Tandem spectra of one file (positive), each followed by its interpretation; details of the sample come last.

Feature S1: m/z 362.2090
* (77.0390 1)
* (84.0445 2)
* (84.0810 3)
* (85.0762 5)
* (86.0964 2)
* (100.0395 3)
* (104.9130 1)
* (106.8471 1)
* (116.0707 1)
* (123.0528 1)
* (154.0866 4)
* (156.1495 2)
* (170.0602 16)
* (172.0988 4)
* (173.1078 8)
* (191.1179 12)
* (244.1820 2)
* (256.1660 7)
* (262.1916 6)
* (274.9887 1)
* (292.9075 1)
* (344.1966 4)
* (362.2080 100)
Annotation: Best ion formula, uncertain: C19H28N3O4+. tR 1.8 min.
Peak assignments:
  77.0390 = C6H5+
  84.0445 = C4H6NO+
  84.0810 = C5H10N+
  85.0762 = C4H9N2+
  86.0964 = C5H12N+
  100.0395 = C4H6NO2+
  116.0707 = C5H10NO2+
  154.0866 = C8H12NO2+
  156.1495 = C8H18N3+
  170.0602 = C11H8NO+
  172.0988 = C11H12N2+•
  173.1078 = C11H13N2+
  191.1179 = C11H15N2O+
  244.1820 = C15H22N3+
  256.1660 = C12H22N3O3+
  262.1916 = C15H24N3O+
  344.1966 = C19H26N3O3+ loss of H2O
  362.2080 = C19H28N3O4+ precursor

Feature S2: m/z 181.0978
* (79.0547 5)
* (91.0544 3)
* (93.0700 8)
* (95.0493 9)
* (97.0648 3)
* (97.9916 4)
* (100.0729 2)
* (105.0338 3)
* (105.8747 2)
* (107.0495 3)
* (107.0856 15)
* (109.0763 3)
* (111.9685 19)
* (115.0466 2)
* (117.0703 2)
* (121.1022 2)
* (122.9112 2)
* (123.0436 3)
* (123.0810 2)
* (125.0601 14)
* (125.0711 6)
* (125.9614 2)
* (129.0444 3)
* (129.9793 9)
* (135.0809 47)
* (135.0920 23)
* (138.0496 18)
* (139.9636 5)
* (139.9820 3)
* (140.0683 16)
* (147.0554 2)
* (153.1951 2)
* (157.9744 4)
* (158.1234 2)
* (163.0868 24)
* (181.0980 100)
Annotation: Composition C9H13N2O2+; not identified further. tR 1.9 min.

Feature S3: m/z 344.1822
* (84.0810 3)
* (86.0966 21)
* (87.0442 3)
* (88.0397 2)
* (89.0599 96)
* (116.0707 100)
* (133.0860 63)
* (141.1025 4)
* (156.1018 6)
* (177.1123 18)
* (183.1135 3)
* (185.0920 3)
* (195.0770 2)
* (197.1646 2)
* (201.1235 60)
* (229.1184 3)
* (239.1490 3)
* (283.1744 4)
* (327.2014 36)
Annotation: Ion C15H26N3O6+, likely [M+H]+ of C15H25N3O6; structure open. Likely class: Carboxylic acids and derivatives. tR 1.8 min.
Peak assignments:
  86.0966 = C5H12N+
  89.0599 = C4H9O2+
  116.0707 = C5H10NO2+
  133.0860 = C6H13O3+
  156.1018 = C8H14NO2+
  177.1123 = C8H17O4+
  201.1235 = C9H17N2O3+
Ranked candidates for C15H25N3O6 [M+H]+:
  0.18 Asp-Ile-Pro, CCC(C)C(NC(=O)C(N)CC(=O)O)C(=O)N1CCCC1C(=O)O
  0.06 Asp-Leu-Pro, CC(C)CC(NC(=O)C(N)CC(=O)O)C(=O)N1CCCC1C(=O)O
  0.76 something else

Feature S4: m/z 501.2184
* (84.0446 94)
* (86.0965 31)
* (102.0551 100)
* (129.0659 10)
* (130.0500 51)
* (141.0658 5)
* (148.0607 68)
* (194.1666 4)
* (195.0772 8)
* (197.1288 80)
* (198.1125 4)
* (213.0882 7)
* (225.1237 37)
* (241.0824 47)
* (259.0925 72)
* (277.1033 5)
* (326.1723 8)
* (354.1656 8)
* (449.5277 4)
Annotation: Ion C21H33N4O10+, likely [M+H]+ of C21H32N4O10; structure open. tR 1.9 min.
Peak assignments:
  84.0446 = C4H6NO+
  86.0965 = C5H12N+
  102.0551 = C4H8NO2+
  129.0659 = C5H9N2O2+
  130.0500 = C5H8NO3+
  141.0658 = C6H9N2O2+
  148.0607 = C5H10NO4+
  195.0772 = C9H11N2O3+
  197.1288 = C10H17N2O2+
  198.1125 = C10H16NO3+
  213.0882 = C9H13N2O4+
  225.1237 = C11H17N2O3+
  241.0824 = C10H13N2O5+
  259.0925 = C10H15N2O6+
  277.1033 = C10H17N2O7+
  326.1723 = C15H24N3O5+
  354.1656 = C16H24N3O6+
Ranked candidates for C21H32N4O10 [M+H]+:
  0.13 CC(C)CC(NC(=O)C1CCC(=O)N1)C(=O)NC(CCC(=O)O)C(=O)NC(CCC(=O)O)C(=O)O (in silico)
  0.05 CCC(C)C(NC(=O)C1CCC(=O)N1)C(=O)NC(CCC(=O)O)C(=O)NC(CCC(=O)O)C(=O)O (in silico)
  0.82 something else

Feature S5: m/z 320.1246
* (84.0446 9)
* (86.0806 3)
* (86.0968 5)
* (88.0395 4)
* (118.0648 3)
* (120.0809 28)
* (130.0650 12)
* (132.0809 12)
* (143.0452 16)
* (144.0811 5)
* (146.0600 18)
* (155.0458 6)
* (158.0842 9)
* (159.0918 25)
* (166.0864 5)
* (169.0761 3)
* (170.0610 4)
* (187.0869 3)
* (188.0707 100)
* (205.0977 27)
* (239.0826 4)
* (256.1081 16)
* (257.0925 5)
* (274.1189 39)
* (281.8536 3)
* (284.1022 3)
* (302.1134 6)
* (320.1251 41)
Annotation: Tentatively NC(CC(=O)NC(Cc1c[nH]c2ccccc12)C(=O)O)C(=O)O or a related isomer (C15H17N3O5, [M+H]+). tR 1.8 min.
Peak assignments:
  84.0446 = C4H6NO+
  86.0968 = C5H12N+
  88.0395 = C3H6NO2+
  120.0809 = C8H10N+
  130.0650 = C9H8N+
  132.0809 = C9H10N+
  143.0452 = C5H7N2O3+
  144.0811 = C10H10N+
  146.0600 = C9H8NO+
  155.0458 = C6H7N2O3+
  159.0918 = C10H11N2+
  166.0864 = C9H12NO2+
  188.0707 = C11H10NO2+
  205.0977 = C11H13N2O2+
  256.1081 = C14H14N3O2+ loss of CH2O2 + H2O
  257.0925 = C14H13N2O3+ loss of CH5NO2
  274.1189 = C14H16N3O3+ loss of CH2O2
  302.1134 = C15H16N3O4+ loss of H2O
  320.1251 = C15H18N3O5+ precursor
Ranked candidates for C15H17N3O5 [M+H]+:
  0.40 NC(CC(=O)NC(Cc1c[nH]c2ccccc12)C(=O)O)C(=O)O
  0.21 aspartyltryptophan, NC(CC(=O)O)C(=O)NC(Cc1c[nH]c2ccccc12)C(=O)O
  0.39 something else

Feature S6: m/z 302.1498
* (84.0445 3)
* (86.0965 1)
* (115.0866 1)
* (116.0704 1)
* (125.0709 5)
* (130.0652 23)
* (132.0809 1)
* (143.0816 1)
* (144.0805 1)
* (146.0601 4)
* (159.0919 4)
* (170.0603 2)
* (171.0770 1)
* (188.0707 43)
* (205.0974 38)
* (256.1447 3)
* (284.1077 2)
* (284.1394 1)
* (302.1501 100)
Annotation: Tentatively prolyltryptophan, O=C(O)C(Cc1c[nH]c2ccccc12)NC(=O)C1CCCN1 or a related isomer (C16H19N3O3, [M+H]+). tR 1.9 min.
Peak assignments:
  84.0445 = C4H6NO+
  125.0709 = C6H9N2O+
  130.0652 = C9H8N+
  146.0601 = C9H8NO+
  159.0919 = C10H11N2+
  170.0603 = C11H8NO+
  188.0707 = C11H10NO2+
  205.0974 = C11H13N2O2+ loss of C5H7NO
  256.1447 = C15H18N3O+ loss of CH2O2
  302.1501 = C16H20N3O3+ precursor
Ranked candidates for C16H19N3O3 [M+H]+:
  0.70 prolyltryptophan, O=C(O)C(Cc1c[nH]c2ccccc12)NC(=O)C1CCCN1
  0.30 something else

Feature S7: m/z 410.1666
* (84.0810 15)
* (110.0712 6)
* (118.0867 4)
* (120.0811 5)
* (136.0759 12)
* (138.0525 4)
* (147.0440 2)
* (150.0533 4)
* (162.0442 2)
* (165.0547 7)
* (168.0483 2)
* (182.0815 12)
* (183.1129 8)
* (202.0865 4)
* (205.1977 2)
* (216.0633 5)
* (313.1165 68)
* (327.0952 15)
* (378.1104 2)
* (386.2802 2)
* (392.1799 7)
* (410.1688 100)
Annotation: Best ion formula, uncertain: C20H25N3NaO5+. Another ion of the same compound would help confirm this. tR 1.9 min.
Peak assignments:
  84.0810 = C5H10N+
  110.0712 = C5H8N3+
  118.0867 = C5H12NO2+
  120.0811 = C8H10N+
  136.0759 = C8H10NO+
  138.0525 = C5H9NNaO2+
  150.0533 = C6H9NNaO2+
  165.0547 = C9H9O3+
  182.0815 = C9H12NO3+
  183.1129 = C9H15N2O2+
  202.0865 = C12H12NO2+
  216.0633 = C10H11NNaO3+
  313.1165 = C15H18N2NaO4+ loss of C5H7NO
  327.0952 = C15H16N2NaO5+ loss of C5H9N
  410.1688 = C20H25N3NaO5+ precursor

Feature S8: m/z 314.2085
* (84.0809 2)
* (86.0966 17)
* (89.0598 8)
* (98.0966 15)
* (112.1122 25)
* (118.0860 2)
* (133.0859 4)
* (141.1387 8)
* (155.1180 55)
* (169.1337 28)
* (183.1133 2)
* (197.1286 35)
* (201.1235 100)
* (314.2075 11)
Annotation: Ion C15H28N3O4+, likely [M+H]+ of C15H27N3O4; structure open. Likely class: Carboxylic acids and derivatives. tR 1.9 min.
Peak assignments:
  86.0966 = C5H12N+
  98.0966 = C6H12N+
  112.1122 = C7H14N+
  141.1387 = C8H17N2+
  155.1180 = C8H15N2O+
  169.1337 = C9H17N2O+
  197.1286 = C10H17N2O2+
  201.1235 = C9H17N2O3+
  314.2075 = C15H28N3O4+ precursor

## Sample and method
Organism or sample type: Bacillus subtilis
Acquired on: Q Exactive
Study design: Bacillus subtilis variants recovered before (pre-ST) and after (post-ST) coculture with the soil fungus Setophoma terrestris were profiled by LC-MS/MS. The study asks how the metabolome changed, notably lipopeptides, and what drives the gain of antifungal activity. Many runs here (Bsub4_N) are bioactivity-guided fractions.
Study: Bacillus-Fungus interaction IV
